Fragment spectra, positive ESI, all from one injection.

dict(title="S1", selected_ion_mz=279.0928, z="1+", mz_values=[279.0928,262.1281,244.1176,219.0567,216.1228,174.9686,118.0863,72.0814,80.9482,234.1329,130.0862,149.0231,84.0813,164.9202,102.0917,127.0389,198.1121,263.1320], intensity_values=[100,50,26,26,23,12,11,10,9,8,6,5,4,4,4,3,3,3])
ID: Tentative composition C18H16OP+. This scan alone may not settle the call. Some main peaks are unassigned, so the spectrum may be mixed. Retention 0.3 min.

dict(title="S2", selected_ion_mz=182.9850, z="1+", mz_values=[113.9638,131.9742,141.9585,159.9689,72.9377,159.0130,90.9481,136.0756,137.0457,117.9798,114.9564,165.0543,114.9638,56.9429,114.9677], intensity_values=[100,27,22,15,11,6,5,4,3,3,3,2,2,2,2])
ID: Likely inorganic or metal-containing ion. Retention 0.3 min.

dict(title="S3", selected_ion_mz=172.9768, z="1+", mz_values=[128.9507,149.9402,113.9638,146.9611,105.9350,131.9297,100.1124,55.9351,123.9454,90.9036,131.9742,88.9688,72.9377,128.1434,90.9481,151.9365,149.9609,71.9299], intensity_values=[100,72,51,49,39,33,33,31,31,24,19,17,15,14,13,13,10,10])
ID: Likely inorganic or metal-containing ion. Retention 0.3 min.

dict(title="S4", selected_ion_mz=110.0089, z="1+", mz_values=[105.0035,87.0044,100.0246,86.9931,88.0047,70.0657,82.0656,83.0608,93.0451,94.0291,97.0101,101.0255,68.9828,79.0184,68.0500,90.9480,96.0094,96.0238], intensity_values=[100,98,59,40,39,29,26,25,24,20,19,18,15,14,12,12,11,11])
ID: Probably not a sample metabolite as such: magnesium adduct ion, MgC3H4NO2+. Retention 0.3 min.

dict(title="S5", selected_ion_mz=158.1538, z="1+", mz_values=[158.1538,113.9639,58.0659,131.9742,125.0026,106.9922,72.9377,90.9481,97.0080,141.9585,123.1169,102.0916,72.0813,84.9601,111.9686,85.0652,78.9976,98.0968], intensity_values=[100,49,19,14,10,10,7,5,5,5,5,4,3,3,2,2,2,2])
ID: Composition C9H20NO+; not identified further. This scan alone may not settle the call. Retention 0.3 min.

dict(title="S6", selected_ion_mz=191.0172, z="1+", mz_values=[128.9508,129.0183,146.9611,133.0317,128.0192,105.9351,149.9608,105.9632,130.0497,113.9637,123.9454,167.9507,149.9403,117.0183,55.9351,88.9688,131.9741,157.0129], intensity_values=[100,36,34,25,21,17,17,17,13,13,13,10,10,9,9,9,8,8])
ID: Composition C5H4N4NaO3+; not identified further. Another ion of the same compound would help confirm this. Some main peaks are unassigned, so the spectrum may be mixed. Retention 0.3 min.

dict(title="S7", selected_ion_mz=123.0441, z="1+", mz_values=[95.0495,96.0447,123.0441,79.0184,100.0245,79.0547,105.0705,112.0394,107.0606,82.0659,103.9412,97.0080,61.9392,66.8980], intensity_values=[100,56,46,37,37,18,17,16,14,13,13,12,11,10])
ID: Tentative composition C7H7O2+. Retention 0.4 min.

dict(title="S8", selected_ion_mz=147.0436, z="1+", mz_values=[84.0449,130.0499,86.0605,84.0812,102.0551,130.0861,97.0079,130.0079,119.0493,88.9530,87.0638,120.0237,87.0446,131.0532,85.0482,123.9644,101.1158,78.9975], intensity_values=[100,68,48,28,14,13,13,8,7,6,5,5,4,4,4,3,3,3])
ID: By mass alone: 86.0605 C4H8NO+, 84.0812 C5H10N+, 84.0449 C4H6NO+. Retention 0.4 min.

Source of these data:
Source: Homo sapiens
Instrument: Q Exactive
Study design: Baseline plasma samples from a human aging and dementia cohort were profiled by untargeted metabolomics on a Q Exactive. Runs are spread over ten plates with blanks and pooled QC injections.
Material: blood plasma
Title: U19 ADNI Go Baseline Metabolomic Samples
